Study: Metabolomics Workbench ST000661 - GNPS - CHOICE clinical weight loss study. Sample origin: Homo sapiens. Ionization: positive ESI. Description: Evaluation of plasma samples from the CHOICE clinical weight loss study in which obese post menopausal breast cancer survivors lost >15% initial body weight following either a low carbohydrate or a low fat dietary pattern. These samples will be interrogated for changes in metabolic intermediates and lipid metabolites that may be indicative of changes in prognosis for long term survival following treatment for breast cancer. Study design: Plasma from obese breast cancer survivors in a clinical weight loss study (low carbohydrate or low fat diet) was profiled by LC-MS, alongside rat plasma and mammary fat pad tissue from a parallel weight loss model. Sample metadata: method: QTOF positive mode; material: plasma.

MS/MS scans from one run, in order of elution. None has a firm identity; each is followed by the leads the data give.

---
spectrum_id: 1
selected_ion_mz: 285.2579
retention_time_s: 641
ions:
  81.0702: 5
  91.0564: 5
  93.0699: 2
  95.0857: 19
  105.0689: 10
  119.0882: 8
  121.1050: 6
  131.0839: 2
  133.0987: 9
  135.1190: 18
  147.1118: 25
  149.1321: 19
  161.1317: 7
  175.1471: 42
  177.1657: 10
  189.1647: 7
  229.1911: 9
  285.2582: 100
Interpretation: Best ion formula, uncertain: C21H33+. This scan alone may not settle the call.

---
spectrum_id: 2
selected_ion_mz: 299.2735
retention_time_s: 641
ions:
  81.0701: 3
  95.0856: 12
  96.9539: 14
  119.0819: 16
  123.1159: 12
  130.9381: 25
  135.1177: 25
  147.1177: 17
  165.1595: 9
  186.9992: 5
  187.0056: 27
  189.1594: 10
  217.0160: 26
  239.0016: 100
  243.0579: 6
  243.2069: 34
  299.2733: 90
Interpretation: Best ion formula, uncertain: C22H35+. This spectrum alone may not be enough to confirm it. Much of the strong signal is not assigned to this ion.

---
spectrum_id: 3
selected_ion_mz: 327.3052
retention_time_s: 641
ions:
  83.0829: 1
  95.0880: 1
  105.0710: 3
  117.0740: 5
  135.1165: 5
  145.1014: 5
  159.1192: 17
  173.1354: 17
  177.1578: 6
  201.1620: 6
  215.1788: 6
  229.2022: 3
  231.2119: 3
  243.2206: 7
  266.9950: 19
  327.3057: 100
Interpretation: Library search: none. Formula: undetermined. Low-mass fragments fit 145.1014 C11H13+, 135.1165 C10H15+.

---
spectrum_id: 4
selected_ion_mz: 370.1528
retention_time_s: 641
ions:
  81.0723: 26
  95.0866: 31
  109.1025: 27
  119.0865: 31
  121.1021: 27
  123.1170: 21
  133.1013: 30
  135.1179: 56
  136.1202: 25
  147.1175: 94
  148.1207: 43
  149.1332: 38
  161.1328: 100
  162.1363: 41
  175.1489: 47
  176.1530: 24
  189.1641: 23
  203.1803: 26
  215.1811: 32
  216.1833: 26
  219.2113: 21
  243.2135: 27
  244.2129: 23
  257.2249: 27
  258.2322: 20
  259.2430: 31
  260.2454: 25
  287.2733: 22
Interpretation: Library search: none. Formula: undetermined. Low-mass fragments fit 161.1328 C12H17+, 149.1332 C11H17+, 147.1175 C11H15+, 133.1013 C10H13+, 123.1170 C9H15+, 121.1021 C9H13+, 119.0865 C9H11+.

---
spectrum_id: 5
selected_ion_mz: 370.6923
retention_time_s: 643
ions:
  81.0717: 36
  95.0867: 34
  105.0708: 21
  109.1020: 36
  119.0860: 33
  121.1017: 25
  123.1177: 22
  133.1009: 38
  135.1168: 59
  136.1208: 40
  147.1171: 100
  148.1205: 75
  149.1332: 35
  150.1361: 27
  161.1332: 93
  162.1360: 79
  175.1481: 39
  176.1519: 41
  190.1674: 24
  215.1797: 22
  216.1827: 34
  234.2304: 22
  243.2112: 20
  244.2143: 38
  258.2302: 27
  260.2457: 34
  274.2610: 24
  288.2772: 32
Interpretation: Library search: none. Formula: undetermined. Low-mass fragments fit 161.1332 C12H17+, 149.1332 C11H17+, 147.1171 C11H15+, 135.1168 C10H15+, 133.1009 C10H13+, 121.1017 C9H13+, 119.0860 C9H11+, 109.1020 C8H13+.

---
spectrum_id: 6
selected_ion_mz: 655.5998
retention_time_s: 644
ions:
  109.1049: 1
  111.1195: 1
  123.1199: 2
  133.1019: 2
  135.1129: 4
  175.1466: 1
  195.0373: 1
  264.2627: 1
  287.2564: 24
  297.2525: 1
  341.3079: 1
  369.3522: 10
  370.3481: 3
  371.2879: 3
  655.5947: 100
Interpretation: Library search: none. Formula: undetermined. Low-mass fragments fit 135.1129 C5H15N2O2+, 133.1019 C10H13+.

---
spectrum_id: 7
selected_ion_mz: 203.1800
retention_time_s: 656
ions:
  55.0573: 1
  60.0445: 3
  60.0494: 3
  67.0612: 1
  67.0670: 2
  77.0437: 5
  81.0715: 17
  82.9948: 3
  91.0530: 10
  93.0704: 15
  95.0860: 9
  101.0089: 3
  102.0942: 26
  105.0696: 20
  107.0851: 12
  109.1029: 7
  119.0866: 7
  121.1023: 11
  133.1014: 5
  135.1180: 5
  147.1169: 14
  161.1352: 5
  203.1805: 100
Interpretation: Ion formula C15H23+; adduct and structure open. This scan alone may not settle the call.

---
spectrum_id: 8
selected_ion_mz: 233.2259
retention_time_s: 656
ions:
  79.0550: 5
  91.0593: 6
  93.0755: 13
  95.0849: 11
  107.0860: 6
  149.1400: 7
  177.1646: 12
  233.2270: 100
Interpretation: Best ion formula, uncertain: C17H29+.
